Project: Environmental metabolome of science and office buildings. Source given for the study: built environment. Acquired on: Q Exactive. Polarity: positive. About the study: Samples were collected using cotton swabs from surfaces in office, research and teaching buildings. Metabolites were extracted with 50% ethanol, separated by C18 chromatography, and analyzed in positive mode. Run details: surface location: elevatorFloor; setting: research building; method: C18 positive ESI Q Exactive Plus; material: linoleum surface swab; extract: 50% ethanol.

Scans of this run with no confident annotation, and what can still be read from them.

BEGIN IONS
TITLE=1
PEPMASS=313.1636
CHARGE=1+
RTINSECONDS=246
55.055 37 C4H7+
57.070 84 C4H9+
81.070 11 C6H9+
83.085 34 C6H11+
95.085 11 C7H11+
97.065 21 C6H9O+
97.101 17 C7H13+
98.984 16
101.096 40 C6H13O+
107.049 13 C7H7O+
107.085 12 C8H11+
125.060 35 C7H9O2+
125.096 27 C8H13O+
137.060 18 C8H9O2+
138.979 31
151.039 68 C8H7O3+
156.989 100
189.112 28 C9H17O4+
212.109 13
213.052 42
295.154 13 C16H23O5+
313.165 99 precursor
END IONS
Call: C16H25O6+; most likely C16H24O6 as [M+H]+. No structure assigned. This scan alone may not settle the call. (p = 0.74)

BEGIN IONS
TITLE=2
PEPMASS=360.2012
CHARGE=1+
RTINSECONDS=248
55.055 8 C4H7+
69.070 10 C5H9+
79.054 6 C6H7+
81.070 5 C6H9+
83.085 13 C6H11+
97.065 5 C6H9O+
97.101 8 C7H13+
99.044 6 C5H7O2+
105.033 6 C7H5O+
107.085 6 C8H11+
111.080 6 C7H11O+
125.060 5 C7H9O2+
125.096 10 C8H13O+
143.070 18 C7H11O3+
149.060 100 C9H9O2+
150.063 5
161.081 5 C7H13O4+
163.075 5 C10H11O2+
167.070 7 C9H11O3+
204.985 7
209.153 5 C13H21O2+
279.195 7
END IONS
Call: Best ion formula, uncertain: C17H30NO7+. (p = 0.57)

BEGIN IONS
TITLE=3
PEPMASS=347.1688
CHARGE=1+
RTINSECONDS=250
55.055 20 C4H7+
59.049 10 C3H7O+
83.049 8 C5H7O+
83.085 3
95.086 4 C7H11+
97.065 4 C6H9O+
99.044 4
101.060 31 C5H9O2+
107.086 5 C8H11+
111.044 40 C6H7O2+
125.096 4
129.054 67 C6H9O3+
143.070 11 C7H11O3+
147.065 66 C6H11O4+
155.107 4 C9H15O2+
183.101 16 C10H15O3+
193.158 4
201.112 100 C10H17O4+
202.115 6
211.169 6 C13H23O2+
293.210 5
311.222 6
END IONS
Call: Best ion formula, uncertain: C16H27O8+. (p = 0.60)

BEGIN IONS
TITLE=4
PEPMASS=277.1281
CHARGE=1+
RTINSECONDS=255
81.070 3
93.070 3
95.085 5 C7H11+
105.018 4
107.085 4 C8H11+
109.065 3
109.101 3
119.085 3
121.101 5 C9H13+
123.080 3
129.018 7 C5H5O4+
133.049 13 C5H9O4+
133.101 3
135.117 3
147.117 3
149.096 3
149.133 4
157.049 100 C7H9O4+
158.053 4
203.091 8 C9H15O5+
235.169 3
259.170 3
END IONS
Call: Likely Triethyl citrate, CCOC(=O)CC(O)(CC(=O)OCC)C(=O)OCC (C12H20O7, [M+H]+). (p = 0.89).
Ranked candidates for C12H20O7 [M+H]+: Triethyl citrate, CCOC(=O)CC(O)(CC(=O)OCC)C(=O)OCC 89%; something else 11%

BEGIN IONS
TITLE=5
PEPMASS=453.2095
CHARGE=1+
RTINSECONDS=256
81.070 1 C6H9+
89.060 1 C4H9O2+
93.070 1 C7H9+
95.049 1 C6H7O+
95.085 1 C7H11+
99.044 2 C5H7O2+
107.085 1 C8H11+
109.065 1 C7H9O+
111.080 1 C7H11O+
121.101 1 C9H13+
123.080 1 C8H11O+
125.096 3 C8H13O+
135.081 1 C9H11O+
149.096 1 C10H13O+
155.070 2 C8H11O3+
209.117 1 C12H17O3+
223.132 1 C13H19O3+
227.127 1 C12H19O4+
331.172 2 C14H28NaO7+
336.186 1
417.265 1
453.208 100 precursor
END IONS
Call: Best ion formula, uncertain: C21H34NaO9+. Another ion of the same compound would help confirm this. (p = 0.66)

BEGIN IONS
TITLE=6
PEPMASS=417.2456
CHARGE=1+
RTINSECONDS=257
81.070 3 C6H9+
83.085 3 C6H11+
97.101 2 C7H13+
99.044 6 C5H7O2+
111.080 3 C7H11O+
123.080 4 C8H11O+
125.096 5 C8H13O+
149.060 3 C9H9O2+
167.070 51 C9H11O3+
168.074 4
173.060 10 C11H9O2+
175.096 3 C8H15O4+
181.049 25 C9H9O4+
189.112 3 C9H17O4+
191.070 9 C11H11O3+
205.085 3 C12H13O3+
213.112 7 C11H17O4+
233.080 6
235.096 3
387.143 8
399.205 3
417.246 100 precursor
END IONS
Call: C19H38NaO8+; most likely C19H38O8 as [M+Na]+. No structure assigned. Another ion of the same compound would help confirm this. (p = 0.83)

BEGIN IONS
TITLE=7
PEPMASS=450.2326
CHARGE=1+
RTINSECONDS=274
55.054 3
83.049 4
111.044 13 C6H7O2+
125.096 3
127.075 3
129.054 4 C6H9O3+
137.060 4
155.070 97 C8H11O3+
156.073 4
173.081 32 C8H13O4+
199.096 3
217.107 29 C10H17O5+
251.125 8
261.133 4 C12H21O6+
291.156 5
309.167 13
335.182 12
345.154 3
389.180 11 C18H29O9+
393.225 4
433.206 100 C20H33O10+
434.210 14
END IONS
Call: Likely 1,4,7,14,17,20-hexaoxacyclohexacosane-8,13,21,26-tetrone, O=C1CCCCC(=O)OCCOCCOC(=O)CCCCC(=O)OCCOCCO1 (C20H32O10, [M+NH4]+). (p = 0.72).
Ranked candidates for C20H32O10 [M+NH4]+: 1,4,7,14,17,20-hexaoxacyclohexacosane-8,13,21,26-tetrone, O=C1CCCCC(=O)OCCOCCOC(=O)CCCCC(=O)OCCOCCO1 72%; something else 28%

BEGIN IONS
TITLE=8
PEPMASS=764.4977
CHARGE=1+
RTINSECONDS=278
69.070 12 C5H9+
73.065 7 C4H9O+
81.070 12 C6H9+
87.044 17 C4H7O2+
89.060 100 C4H9O2+
93.070 10 C7H9+
95.085 8 C7H11+
97.065 6 C6H9O+
117.091 6 C6H13O2+
121.101 23 C9H13+
131.070 6 C6H11O3+
133.086 57 C6H13O3+
139.112 52 C9H15O+
157.122 9 C9H17O2+
177.112 17 C8H17O4+
183.138 90 C11H19O2+
184.141 7
199.133 7 C11H19O3+
201.148 16 C11H21O3+
245.174 14 C13H25O4+
289.201 10 C15H29O5+
764.506 6 precursor
END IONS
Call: C35H74NO16+; most likely C35H70O16 as [M+NH4]+. No structure assigned. (p = 0.79)

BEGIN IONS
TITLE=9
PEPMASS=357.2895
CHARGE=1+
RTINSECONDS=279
84.081 7 C5H10N+
95.085 5 C7H11+
115.075 10
128.107 2
137.060 2
184.113 3
184.169 100 C11H22NO+
185.120 5
185.173 7
200.143 48 C14H18N+
201.146 4
307.096 2
357.289 20 precursor
END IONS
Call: Best ion formula, uncertain: C23H37N2O+. (p = 0.63)

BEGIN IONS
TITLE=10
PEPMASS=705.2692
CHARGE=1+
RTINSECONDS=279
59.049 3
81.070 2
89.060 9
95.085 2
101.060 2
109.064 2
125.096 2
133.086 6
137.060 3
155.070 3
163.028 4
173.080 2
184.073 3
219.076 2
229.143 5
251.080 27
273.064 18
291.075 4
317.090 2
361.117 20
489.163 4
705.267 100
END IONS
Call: Fragments with one fitting formula: 155.070 C8H11O3+, 137.060 C8H9O2+, 133.086 C6H13O3+, 125.096 C8H13O+, 109.064 C7H9O+, 101.060 C5H9O2+, 95.085 C7H11+, 89.060 C4H9O2+, 81.070 C6H9+, 59.049 C3H7O+.

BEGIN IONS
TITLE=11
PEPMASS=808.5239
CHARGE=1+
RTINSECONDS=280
69.070 12 C5H9+
73.065 9 C4H9O+
81.070 13 C6H9+
87.044 22 C4H7O2+
89.060 100 C4H9O2+
93.070 10 C7H9+
95.085 7 C7H11+
97.065 6 C6H9O+
97.101 6 C7H13+
117.091 8 C6H13O2+
121.101 21 C9H13+
133.086 60 C6H13O3+
139.112 46 C9H15O+
157.122 9 C9H17O2+
177.112 20 C8H17O4+
183.138 87 C11H19O2+
184.141 6
199.133 7 C11H19O3+
201.148 15 C11H21O3+
245.174 14 C13H25O4+
289.201 9 C15H29O5+
808.534 7 precursor
END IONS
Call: C37H78NO17+; most likely C37H74O17 as [M+NH4]+. No structure assigned. (p = 0.78)

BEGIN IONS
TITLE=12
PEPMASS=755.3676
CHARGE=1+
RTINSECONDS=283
55.054 3
62.982 7
83.049 5 C5H7O+
111.044 16 C6H7O2+
127.075 3
129.055 5 C6H9O3+
155.070 100 C8H11O3+
156.073 5
173.081 35 C8H13O4+
184.073 4
199.096 4
217.107 55 C10H17O5+
218.110 3
261.133 16 C12H21O6+
267.060 21
307.053 3
389.180 8 C18H29O9+
433.206 36 C20H33O10+
434.209 5
477.232 6 C22H37O11+
511.131 8
649.305 12 C30H49O15+
END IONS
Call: C34H59O18+; most likely C34H58O18 as [M+H]+. No structure assigned. (p = 0.71)

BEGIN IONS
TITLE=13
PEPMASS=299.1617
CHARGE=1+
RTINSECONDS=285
55.055 39 C4H7+
57.070 69 C4H9+
67.054 13 C5H7+
69.070 17 C5H9+
81.070 18 C6H9+
83.085 44 C6H11+
85.065 11 C5H9O+
93.070 12 C7H9+
95.085 21 C7H11+
98.984 83 H4O4P+
99.044 13 C5H7O2+
101.096 49 C6H13O+
107.086 12 C8H11+
125.000 15 C2H6O4P+
125.096 15 C8H13O+
129.066 37
133.101 14 C10H13+
143.010 100 C2H8O5P+
153.127 26 C10H17O+
199.073 71 C6H16O5P+
243.099 35 C8H20O6P+
299.162 41 precursor
END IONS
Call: Likely Bis(2-butoxyethyl) hydrogen phosphate, CCCCOCCOP(=O)(O)OCCOCCCC or a close isomer (C12H27O6P, [M+H]+). (p = 0.78).
Ranked candidates for C12H27O6P [M+H]+: Bis(2-butoxyethyl) hydrogen phosphate, CCCCOCCOP(=O)(O)OCCOCCCC 42%; something else 58%

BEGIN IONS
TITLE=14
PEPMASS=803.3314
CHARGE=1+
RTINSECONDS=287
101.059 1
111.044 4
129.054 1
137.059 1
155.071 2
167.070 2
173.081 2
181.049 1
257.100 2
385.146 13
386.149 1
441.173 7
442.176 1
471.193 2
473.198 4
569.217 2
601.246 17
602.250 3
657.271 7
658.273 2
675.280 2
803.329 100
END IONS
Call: Fragments with one fitting formula: 173.081 C8H13O4+, 155.071 C8H11O3+, 129.054 C6H9O3+, 111.044 C6H7O2+, 101.059 C5H9O2+.

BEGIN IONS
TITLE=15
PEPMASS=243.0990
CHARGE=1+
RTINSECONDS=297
55.055 49 C4H7+
57.070 100 C4H9+ from *CCCC
58.073 2
59.049 10 C3H7O+
83.085 42 C6H11+
89.060 4
98.984 66 H4O4P+
101.096 64 C6H13O+ from *CCOCCCC
125.000 19 C2H6O4P+
142.123 7
143.010 63 C2H8O5P+
169.026 3
187.036 6 C4H12O6P+ from *OCCOP(=O)(O)OCCO
199.073 13 C6H16O5P+
219.057 3
243.099 63 precursor
END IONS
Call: Likely 2-butoxyethyl 2-hydroxyethyl hydrogen phosphate, CCCCOCCOP(=O)(O)OCCO (C8H19O6P, [M+H]+). Likely class: Organic phosphoric acids and derivatives. (p = 0.71).
Ranked candidates for C8H19O6P [M+H]+: 2-butoxyethyl 2-hydroxyethyl hydrogen phosphate, CCCCOCCOP(=O)(O)OCCO 71%; 2-(2-butoxyethoxy)ethyl dihydrogen phosphate, CCCCOCCOCCOP(=O)(O)O 5%; something else 24%
